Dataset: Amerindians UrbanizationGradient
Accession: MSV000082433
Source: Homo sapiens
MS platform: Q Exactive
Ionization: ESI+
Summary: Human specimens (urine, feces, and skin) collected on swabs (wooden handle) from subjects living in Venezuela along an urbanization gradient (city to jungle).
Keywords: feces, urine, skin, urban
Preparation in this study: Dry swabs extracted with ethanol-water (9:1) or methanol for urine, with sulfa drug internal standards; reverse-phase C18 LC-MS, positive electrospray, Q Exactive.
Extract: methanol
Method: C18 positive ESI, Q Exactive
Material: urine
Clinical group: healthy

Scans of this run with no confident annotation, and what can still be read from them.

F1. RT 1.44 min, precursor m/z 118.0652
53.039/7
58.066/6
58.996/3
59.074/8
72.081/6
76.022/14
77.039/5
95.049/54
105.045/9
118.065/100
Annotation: The ion is C8H8N+.

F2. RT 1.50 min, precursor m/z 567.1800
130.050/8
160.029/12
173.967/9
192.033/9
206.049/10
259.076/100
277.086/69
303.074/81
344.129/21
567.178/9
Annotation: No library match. Tentative formulas, best first: C18H36N2O16P+ (score 0.13, explains 94%). Fragments with one fitting formula: 130.050 C5H8NO3+.

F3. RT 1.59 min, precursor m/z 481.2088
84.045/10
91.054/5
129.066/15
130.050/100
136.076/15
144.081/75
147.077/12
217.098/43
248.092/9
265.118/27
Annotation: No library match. No confident formula. Fragments with one fitting formula: 147.077 C5H11N2O3+, 144.081 C10H10N+, 130.050 C5H8NO3+, 129.066 C5H9N2O2+, 91.054 C7H7+, 84.045 C4H6NO+.

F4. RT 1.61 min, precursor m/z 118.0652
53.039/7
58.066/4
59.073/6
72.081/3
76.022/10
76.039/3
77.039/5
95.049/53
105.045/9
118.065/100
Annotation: The ion is C8H8N+.

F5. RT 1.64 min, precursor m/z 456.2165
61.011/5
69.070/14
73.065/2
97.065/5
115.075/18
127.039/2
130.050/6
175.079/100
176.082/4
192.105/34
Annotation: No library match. Tentative formulas, best first: C21H34N3O6S+ (score 0.29, explains 97%). Fragments with one fitting formula: 130.050 C5H8NO3+, 69.070 C5H9+.

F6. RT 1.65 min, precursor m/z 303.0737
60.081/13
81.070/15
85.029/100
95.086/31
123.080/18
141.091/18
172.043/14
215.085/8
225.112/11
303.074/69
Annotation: Likely Phenylacetylglutamine, NC(=O)CCC(NC(=O)Cc1ccccc1)C(=O)O (C13H16N2O4, [M+K]+). This ion alone may not settle the call. (p = 0.73).
Annotated peaks: m/z 303.074 precursor | m/z 141.091 C8H13O2+ loss of C5H3KN2O2 | m/z 123.080 C8H11O+ loss of C5H5KN2O3 | m/z 95.086 C7H11+ | m/z 85.029 C4H5O2+ | m/z 81.070 C6H9+ | m/z 60.081 C3H10N+

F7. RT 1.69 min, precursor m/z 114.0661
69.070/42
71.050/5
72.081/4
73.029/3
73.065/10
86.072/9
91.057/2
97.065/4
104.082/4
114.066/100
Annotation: Tentative composition C4H8N3O+. This spectrum alone may not be enough to confirm it.

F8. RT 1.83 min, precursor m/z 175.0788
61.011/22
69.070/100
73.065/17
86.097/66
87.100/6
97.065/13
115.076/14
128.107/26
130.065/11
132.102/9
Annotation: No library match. No confident formula. Fragments with one fitting formula: 73.065 C4H9O+, 69.070 C5H9+.

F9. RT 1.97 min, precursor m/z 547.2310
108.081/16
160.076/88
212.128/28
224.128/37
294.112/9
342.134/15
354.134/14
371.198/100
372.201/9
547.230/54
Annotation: Tentative composition C27H35N2O10+. (p = 0.61).
Annotated peaks: m/z 547.230 precursor | m/z 371.198 C21H27N2O4+ loss of C6H8O6 | m/z 354.134 C20H20NO5+ loss of C7H15NO5 | m/z 342.134 C19H20NO5+ | m/z 294.112 C18H16NO3+ | m/z 224.128 C12H18NO3+ | m/z 212.128 C11H18NO3+ | m/z 160.076 C10H10NO+ | m/z 108.081 C7H10N+

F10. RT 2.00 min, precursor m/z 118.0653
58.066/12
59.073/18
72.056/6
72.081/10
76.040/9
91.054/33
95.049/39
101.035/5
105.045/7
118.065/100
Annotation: The ion is C8H8N+.

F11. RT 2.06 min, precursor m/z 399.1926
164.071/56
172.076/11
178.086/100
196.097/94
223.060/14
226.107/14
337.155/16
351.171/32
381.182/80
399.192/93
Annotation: Ion C22H27N2O5+, likely [M+H]+ of C22H26N2O5; structure open. (p = 0.89).
Annotated peaks: m/z 399.192 precursor | m/z 381.182 C22H25N2O4+ loss of H2O | m/z 351.171 C21H23N2O3+ loss of CH4O2 | m/z 337.155 C20H21N2O3+ loss of C2H6O2 | m/z 226.107 C11H16NO4+ loss of C11H11NO | m/z 223.060 C11H11O5+ loss of C11H16N2 | m/z 196.097 C10H14NO3+ | m/z 178.086 C10H12NO2+ | m/z 172.076 C11H10NO+ | m/z 164.071 C9H10NO2+

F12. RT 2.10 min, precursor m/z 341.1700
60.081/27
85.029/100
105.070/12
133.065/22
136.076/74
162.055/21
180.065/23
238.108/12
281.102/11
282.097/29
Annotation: Tentative composition C16H25N2O6+. (p = 0.66).
Annotated peaks: m/z 282.097 C13H16NO6+ loss of C3H9N | m/z 281.102 C14H17O6+ loss of C2H8N2 | m/z 238.108 C12H16NO4+ loss of C4H9NO2 | m/z 180.065 C9H10NO3+ loss of C7H15NO3 | m/z 162.055 C9H8NO2+ loss of C7H17NO4 | m/z 136.076 C8H10NO+ | m/z 133.065 C9H9O+ | m/z 105.070 C8H9+ | m/z 85.029 C4H5O2+ | m/z 60.081 C3H10N+

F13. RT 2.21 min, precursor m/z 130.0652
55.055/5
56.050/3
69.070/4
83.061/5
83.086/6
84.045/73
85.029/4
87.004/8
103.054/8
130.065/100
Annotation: Tentative composition C9H8N+. May be an in-source fragment.

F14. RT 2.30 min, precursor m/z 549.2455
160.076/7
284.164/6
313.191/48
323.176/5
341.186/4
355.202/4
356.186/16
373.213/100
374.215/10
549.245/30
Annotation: Tentative composition C27H37N2O10+. (p = 0.60).
Annotated peaks: m/z 549.245 precursor | m/z 373.213 C21H29N2O4+ loss of C6H8O6 | m/z 356.186 C21H26NO4+ loss of C6H11NO6 | m/z 355.202 C21H27N2O3+ loss of C6H10O7 | m/z 341.186 C20H25N2O3+ | m/z 323.176 C20H23N2O2+ | m/z 313.191 C19H25N2O2+ | m/z 284.164 C18H22NO2+ | m/z 160.076 C10H10NO+

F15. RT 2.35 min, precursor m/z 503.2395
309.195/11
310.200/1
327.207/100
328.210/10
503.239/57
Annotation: Tentative composition C26H35N2O8+. (p = 0.80).
Annotated peaks: m/z 503.239 precursor | m/z 327.207 C20H27N2O2+ loss of C6H8O6 | m/z 309.195 C20H25N2O+ loss of C6H10O7
